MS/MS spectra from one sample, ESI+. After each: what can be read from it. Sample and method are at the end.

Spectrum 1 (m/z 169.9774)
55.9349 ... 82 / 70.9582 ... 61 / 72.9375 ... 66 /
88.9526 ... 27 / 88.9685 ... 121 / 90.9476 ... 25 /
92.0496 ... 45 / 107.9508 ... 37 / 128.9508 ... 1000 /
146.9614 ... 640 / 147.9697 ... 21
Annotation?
Likely inorganic or metal-containing ion. Estimated probability 0.80. It comes off at 408 s.

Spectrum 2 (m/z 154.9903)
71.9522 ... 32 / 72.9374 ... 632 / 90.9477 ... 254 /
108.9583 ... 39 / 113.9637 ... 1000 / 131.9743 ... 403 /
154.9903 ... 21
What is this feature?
Likely inorganic or metal-containing ion. Estimated probability 0.80. It comes off at 409 s.

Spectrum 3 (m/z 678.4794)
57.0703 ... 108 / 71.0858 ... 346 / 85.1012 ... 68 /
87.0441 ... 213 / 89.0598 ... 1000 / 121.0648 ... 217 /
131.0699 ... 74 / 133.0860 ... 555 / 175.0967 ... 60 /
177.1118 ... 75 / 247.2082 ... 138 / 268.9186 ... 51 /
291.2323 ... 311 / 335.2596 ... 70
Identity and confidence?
[M+NH4]+ of C35H64O11; a weak lead is CC(C)CCCCCCc1ccc(OCCOCCOCCOCCOCCOCCOCCOCCOCCOCCO)cc1 or something close to it. Class: Phenol ethers. Estimated probability 0.52. It comes off at 409 s.
Peak formulas, by exact mass: 335.2596 = C21H35O3+; 291.2323 = C19H31O2+; 177.1118 = C8H17O4+; 175.0967 = C8H15O4+; 133.0860 = C6H13O3+; 131.0699 = C6H11O3+; 121.0648 = C8H9O+; 89.0598 = C4H9O2+; 87.0441 = C4H7O2+; 85.1012 = C6H13+; 71.0858 = C5H11+; 57.0703 = C4H9+
Ranked candidates for C35H64O11 [M+NH4]+: CCCCCCCCCc1ccc(OCCOCCOCCOCCOCCOCCOCCOCCOCCOCCO)cc1, p=29%; CCCCCCC(C)(C)c1ccc(OCCOCCOCCOCCOCCOCCOCCOCCOCCOCCO)cc1, p=14%; CC(C)C(C)CC(C)(C)c1ccc(OCCOCCOCCOCCOCCOCCOCCOCCOCCOCCO)cc1, p=6%; CC(C)CCCCCCc1ccc(OCCOCCOCCOCCOCCOCCOCCOCCOCCOCCO)cc1, p=3%; other, p=48%

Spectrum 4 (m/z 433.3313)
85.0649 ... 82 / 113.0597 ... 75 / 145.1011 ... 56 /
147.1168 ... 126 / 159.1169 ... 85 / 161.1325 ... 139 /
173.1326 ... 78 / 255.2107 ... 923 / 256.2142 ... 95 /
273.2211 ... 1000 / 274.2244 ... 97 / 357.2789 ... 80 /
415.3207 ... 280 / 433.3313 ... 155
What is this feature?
[M+H]+ of C27H44O4; a weak lead is Barbourgenin, CC1C2C(CC3C4CCC5CC(O)CCC5(C)C4CCC32C)OC12CCC(CO)CO2 or something close to it. Estimated probability 0.50. It comes off at 409 s.
Peak formulas, by exact mass: 433.3313 = precursor; 415.3207 = C27H43O3+ loss of H2O; 357.2789 = C24H37O2+ loss of C3H8O2; 273.2211 = C19H29O+; 255.2107 = C19H27+; 173.1326 = C13H17+; 161.1325 = C12H17+; 159.1169 = C12H15+; 147.1168 = C11H15+; 145.1011 = C11H13+; 113.0597 = C6H9O2+; 85.0649 = C5H9O+

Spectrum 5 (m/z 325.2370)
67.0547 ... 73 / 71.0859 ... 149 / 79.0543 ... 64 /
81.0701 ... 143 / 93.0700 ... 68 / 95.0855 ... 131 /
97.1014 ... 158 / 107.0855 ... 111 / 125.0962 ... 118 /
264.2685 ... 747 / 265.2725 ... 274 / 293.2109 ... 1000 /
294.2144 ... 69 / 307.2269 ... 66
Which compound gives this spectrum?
A weak lead: FA 18:3;O2 methyl ester, C19H32O4, [M+H]+. Estimated probability 0.63. It comes off at 410 s.
Peak formulas, by exact mass: 307.2269 = C19H31O3+ loss of H2O; 293.2109 = C18H29O3+ loss of CH4O; 125.0962 = C8H13O+; 107.0855 = C8H11+; 97.1014 = C7H13+; 95.0855 = C7H11+; 93.0700 = C7H9+; 81.0701 = C6H9+; 79.0543 = C6H7+; 71.0859 = C5H11+; 67.0547 = C5H7+

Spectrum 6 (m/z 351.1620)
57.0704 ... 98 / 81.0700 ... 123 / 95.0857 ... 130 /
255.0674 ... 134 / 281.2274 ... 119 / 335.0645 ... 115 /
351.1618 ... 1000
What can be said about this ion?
[M+H]+ of C19H26O4S; best candidate, uncertain: Propargite, C#CCOS(=O)OC1CCCCC1Oc1ccc(C(C)(C)C)cc1. Estimated probability 0.51. It comes off at 410 s.
Peak formulas, by exact mass: 351.1618 = precursor; 255.0674 = C12H15O4S+ loss of C7H12; 95.0857 = C7H11+; 81.0700 = C6H9+; 57.0704 = C4H9+
Ranked candidates for C19H26O4S [M+H]+: Propargite, C#CCOS(=O)OC1CCCCC1Oc1ccc(C(C)(C)C)cc1, p=51%; other, p=49%

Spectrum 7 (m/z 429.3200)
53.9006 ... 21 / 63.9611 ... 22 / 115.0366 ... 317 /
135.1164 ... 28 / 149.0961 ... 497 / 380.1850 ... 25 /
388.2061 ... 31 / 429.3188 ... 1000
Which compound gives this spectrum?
C22H46NaO6+; most likely C22H46O6 as [M+Na]+. No structure assigned. Estimated probability 0.73. It comes off at 411 s.
Peak formulas, by exact mass: 429.3188 = precursor; 149.0961 = C10H13O+; 135.1164 = C10H15+; 115.0366 = C3H8NaO3+

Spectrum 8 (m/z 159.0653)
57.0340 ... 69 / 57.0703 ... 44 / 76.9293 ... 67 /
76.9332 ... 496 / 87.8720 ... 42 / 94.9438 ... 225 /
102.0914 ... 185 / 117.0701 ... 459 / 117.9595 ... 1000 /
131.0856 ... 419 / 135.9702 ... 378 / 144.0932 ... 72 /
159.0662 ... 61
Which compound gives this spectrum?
Likely inorganic or metal-containing ion. This scan alone may not settle the call. Estimated probability 0.78. It comes off at 413 s.

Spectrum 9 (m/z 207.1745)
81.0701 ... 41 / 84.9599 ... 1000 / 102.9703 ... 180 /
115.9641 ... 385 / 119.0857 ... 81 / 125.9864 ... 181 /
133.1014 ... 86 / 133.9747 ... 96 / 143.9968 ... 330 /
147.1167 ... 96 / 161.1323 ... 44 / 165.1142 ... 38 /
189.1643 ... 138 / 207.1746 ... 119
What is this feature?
Ion formula C14H23O+; adduct and structure open. Some main peaks are unassigned, so the spectrum may be mixed. It comes off at 415 s.

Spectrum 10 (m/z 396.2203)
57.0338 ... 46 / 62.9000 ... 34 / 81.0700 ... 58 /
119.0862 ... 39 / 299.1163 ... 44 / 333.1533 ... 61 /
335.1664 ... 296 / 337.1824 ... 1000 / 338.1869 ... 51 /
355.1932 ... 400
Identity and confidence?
Tentative formulas, best first: C21H34NO4S+ 0.89. Top candidate: [M+H]+ of C21H33NO4S. Under C21H34NO4S+: peaks explained: 355.1932 C19H31O4S+, 337.1824 C19H29O3S+, 335.1664 C19H27O3S+, 333.1533 C19H25O3S+, 81.0700 C6H9+, 57.0338 C3H5O+. It comes off at 419 s.

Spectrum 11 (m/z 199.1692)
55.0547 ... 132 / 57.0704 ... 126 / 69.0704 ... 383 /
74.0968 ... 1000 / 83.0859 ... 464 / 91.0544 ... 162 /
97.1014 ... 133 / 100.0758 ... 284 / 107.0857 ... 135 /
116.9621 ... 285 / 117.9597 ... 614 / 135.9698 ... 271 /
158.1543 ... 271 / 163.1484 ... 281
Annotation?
Ion formula C12H23O2+; adduct and structure open. Some main peaks are unassigned, so the spectrum may be mixed. It comes off at 419 s.

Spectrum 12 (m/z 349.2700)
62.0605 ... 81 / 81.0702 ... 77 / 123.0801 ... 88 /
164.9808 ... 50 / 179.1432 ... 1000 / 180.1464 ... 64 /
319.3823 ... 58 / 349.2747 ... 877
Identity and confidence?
Small ions: 81.0702 C6H9+, 62.0605 C2H8NO+. Tentative formulas, best first: C17H37N2O5+ 0.11. It comes off at 419 s.

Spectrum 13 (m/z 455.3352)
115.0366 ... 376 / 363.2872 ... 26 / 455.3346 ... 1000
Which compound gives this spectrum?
C24H48NaO6+; most likely C24H48O6 as [M+Na]+. No structure assigned. Estimated probability 1.00. It comes off at 420 s.
Peak formulas, by exact mass: 455.3346 = precursor; 363.2872 = C21H40NaO3+ loss of C3H8O3; 115.0366 = C3H8NaO3+

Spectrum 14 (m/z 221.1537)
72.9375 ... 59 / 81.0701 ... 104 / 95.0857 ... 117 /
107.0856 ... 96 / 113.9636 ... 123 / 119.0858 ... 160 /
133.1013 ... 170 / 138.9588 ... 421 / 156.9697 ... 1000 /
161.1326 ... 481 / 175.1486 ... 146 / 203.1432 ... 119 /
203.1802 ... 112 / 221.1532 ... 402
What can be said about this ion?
C14H21O2+; most likely C14H20O2 as [M+H]+. No structure assigned. It comes off at 421 s.

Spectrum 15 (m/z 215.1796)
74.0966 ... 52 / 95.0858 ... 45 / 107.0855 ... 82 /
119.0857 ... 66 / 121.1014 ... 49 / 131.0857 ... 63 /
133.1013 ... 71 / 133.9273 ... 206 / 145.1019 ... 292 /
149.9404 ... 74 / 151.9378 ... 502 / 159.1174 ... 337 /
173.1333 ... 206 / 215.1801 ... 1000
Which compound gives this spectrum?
Ion formula C16H23+; adduct and structure open. Estimated probability 1.00. It comes off at 424 s.
Peak formulas, by exact mass: 215.1801 = precursor; 173.1333 = C13H17+ loss of C3H6; 159.1174 = C12H15+ loss of C4H8; 145.1019 = C11H13+ loss of C5H10; 133.1013 = C10H13+ loss of C6H10; 131.0857 = C10H11+ loss of C6H12; 121.1014 = C9H13+ loss of C7H10; 119.0857 = C9H11+ loss of C7H12; 107.0855 = C8H11+; 95.0858 = C7H11+

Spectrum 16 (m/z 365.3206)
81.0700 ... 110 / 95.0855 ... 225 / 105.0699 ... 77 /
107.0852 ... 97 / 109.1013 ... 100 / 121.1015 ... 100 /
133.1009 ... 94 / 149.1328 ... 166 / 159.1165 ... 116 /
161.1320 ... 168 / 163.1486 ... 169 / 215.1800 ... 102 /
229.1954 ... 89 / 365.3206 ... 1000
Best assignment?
Best ion formula, uncertain: C27H41+. Estimated probability 0.88. It comes off at 427 s.
Peak formulas, by exact mass: 365.3206 = precursor; 229.1954 = C17H25+; 215.1800 = C16H23+; 163.1486 = C12H19+; 161.1320 = C12H17+; 159.1165 = C12H15+; 149.1328 = C11H17+; 133.1009 = C10H13+; 121.1015 = C9H13+; 109.1013 = C8H13+; 107.0852 = C8H11+; 105.0699 = C8H9+; 95.0855 = C7H11+; 81.0700 = C6H9+

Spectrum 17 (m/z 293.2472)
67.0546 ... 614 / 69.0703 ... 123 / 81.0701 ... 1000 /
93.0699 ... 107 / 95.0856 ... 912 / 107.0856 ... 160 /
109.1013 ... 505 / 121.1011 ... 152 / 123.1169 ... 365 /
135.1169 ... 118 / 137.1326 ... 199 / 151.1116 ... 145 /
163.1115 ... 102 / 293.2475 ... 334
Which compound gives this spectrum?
A weak lead: FA 18:3 methyl ester, C19H32O2, [M+H]+. Estimated probability 0.84. It comes off at 429 s.
Peak formulas, by exact mass: 293.2475 = precursor; 163.1115 = C11H15O+; 151.1116 = C10H15O+; 137.1326 = C10H17+; 135.1169 = C10H15+; 123.1169 = C9H15+; 121.1011 = C9H13+; 109.1013 = C8H13+; 107.0856 = C8H11+; 95.0856 = C7H11+; 93.0699 = C7H9+; 81.0701 = C6H9+; 69.0703 = C5H9+; 67.0546 = C5H7+

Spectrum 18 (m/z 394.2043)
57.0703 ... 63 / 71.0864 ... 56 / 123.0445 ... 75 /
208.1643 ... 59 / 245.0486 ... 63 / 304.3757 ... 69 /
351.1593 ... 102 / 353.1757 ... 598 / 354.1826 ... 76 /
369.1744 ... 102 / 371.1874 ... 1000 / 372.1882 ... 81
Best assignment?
Small ions: 123.0445 C7H7O2+, 57.0703 C4H9+. It comes off at 431 s.

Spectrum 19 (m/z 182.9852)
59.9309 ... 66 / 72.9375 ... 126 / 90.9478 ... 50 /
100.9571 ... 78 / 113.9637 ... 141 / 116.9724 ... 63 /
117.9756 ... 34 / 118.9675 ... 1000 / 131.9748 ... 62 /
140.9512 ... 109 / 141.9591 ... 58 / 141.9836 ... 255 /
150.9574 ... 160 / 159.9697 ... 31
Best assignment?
Likely inorganic or metal-containing ion. Estimated probability 0.80. It comes off at 431 s.

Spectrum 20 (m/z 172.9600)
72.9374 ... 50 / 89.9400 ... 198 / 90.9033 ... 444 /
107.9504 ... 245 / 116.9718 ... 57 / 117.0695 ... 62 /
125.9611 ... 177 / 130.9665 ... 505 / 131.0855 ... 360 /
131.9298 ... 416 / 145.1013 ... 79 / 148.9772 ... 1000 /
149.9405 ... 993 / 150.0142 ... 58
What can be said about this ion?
Likely inorganic or metal-containing ion. Estimated probability 0.80. It comes off at 431 s.

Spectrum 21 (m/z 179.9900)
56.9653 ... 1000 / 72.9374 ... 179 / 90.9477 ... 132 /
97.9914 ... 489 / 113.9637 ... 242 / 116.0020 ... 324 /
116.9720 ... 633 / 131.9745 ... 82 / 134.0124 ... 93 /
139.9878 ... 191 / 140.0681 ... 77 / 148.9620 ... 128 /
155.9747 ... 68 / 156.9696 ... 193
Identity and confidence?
Likely inorganic or metal-containing ion. Estimated probability 0.80. It comes off at 432 s.

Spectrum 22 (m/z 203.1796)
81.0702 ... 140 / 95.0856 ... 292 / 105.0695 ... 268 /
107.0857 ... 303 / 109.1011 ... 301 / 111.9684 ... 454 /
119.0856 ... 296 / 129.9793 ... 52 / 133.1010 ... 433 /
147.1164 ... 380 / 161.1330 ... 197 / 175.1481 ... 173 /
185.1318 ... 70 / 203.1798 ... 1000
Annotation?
Ion formula C15H23+; adduct and structure open. Estimated probability 1.00. It comes off at 433 s.
Peak formulas, by exact mass: 203.1798 = precursor; 175.1481 = C13H19+ loss of C2H4; 161.1330 = C12H17+ loss of C3H6; 147.1164 = C11H15+ loss of C4H8; 133.1010 = C10H13+ loss of C5H10; 119.0856 = C9H11+ loss of C6H12; 109.1011 = C8H13+ loss of C7H10; 107.0857 = C8H11+ loss of C7H12; 105.0695 = C8H9+ loss of C7H14; 95.0856 = C7H11+; 81.0702 = C6H9+

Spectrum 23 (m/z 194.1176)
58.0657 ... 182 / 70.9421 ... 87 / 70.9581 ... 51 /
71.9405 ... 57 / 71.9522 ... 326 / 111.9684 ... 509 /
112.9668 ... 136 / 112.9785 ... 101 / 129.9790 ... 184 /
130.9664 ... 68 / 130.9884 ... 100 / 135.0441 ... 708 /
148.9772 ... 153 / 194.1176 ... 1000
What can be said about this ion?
[M]+ of C11H16NO2; best candidate, uncertain: (4-carboxyphenyl)methyl-trimethylazanium, C[N+](C)(C)Cc1ccc(C(=O)O)cc1. It comes off at 434 s.

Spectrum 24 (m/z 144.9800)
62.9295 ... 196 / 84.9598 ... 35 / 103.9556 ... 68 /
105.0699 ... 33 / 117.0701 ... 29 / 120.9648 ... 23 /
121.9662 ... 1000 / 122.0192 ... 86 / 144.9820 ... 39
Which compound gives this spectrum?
Likely inorganic or metal-containing ion. Estimated probability 0.80. It comes off at 435 s.

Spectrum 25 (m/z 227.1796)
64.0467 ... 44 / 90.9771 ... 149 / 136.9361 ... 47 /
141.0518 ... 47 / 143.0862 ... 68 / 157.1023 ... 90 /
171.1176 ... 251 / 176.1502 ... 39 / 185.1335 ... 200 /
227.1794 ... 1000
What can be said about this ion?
Ion formula C17H23+; adduct and structure open. This scan alone may not settle the call. Estimated probability 0.96. It comes off at 437 s.
Peak formulas, by exact mass: 227.1794 = precursor; 185.1335 = C14H17+ loss of C3H6; 171.1176 = C13H15+ loss of C4H8; 143.0862 = C11H11+ loss of C6H12
Ranked candidates for C17H24O [M+H-H2O]+: Cc1ccc2c(c1)CCC(C)(O)CCC1(C)CC21, p=8%; 1,1,4a,6-tetramethyl-3,4,9,9a-tetrahydro-2H-fluoren-9-ol, Cc1ccc2c(c1)C1(C)CCCC(C)(C)C1C2O, p=5%; CC1(C)CCC(C)(C)c2cc3c(cc21)CCC3O, p=4%; other, p=83%

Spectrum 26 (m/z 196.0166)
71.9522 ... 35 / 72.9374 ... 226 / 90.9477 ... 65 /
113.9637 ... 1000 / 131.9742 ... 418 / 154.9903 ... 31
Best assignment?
Likely inorganic or metal-containing ion. Estimated probability 0.80. It comes off at 437 s.

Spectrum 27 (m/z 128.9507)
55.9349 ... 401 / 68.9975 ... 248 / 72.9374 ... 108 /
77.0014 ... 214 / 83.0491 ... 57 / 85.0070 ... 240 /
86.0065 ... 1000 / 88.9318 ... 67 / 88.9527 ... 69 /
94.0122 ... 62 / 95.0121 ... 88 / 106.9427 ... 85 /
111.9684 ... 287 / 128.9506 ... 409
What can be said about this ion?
Likely inorganic or metal-containing ion. This scan alone may not settle the call. Estimated probability 0.78. It comes off at 439 s.

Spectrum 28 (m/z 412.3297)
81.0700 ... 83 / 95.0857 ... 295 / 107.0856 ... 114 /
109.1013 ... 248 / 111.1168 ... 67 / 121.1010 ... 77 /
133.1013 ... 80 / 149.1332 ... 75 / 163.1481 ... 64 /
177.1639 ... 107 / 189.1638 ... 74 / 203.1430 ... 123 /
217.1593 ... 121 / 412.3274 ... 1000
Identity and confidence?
C28H43O2+; most likely C28H42O2 as [M+H]+. No structure assigned. What was isolated is the M+1 isotope of that ion. Estimated probability 0.72. It comes off at 440 s.

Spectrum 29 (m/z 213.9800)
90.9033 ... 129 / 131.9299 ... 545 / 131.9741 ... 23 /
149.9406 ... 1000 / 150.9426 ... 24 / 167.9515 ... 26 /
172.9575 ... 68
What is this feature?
Likely inorganic or metal-containing ion. Estimated probability 0.80. It comes off at 441 s.

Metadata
Organism or sample type: Mus musculus
Instrument: Q Exactive
Preparation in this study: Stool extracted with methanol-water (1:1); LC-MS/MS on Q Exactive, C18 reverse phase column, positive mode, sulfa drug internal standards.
This injection: sleep: sleep deprivation; latitude and longitude as deposited: 42.06 N, 87.67 W; time: necropsy; method: C18 reverse phase, positive mode, Q Exactive; treatment: MV; material: stool; strain: C57BL/6N; extract: methanol-water (1:1)
Project: ONR Primary - Stool
Keywords: sleep, GNPS, ONR, Stool, Metabolomics
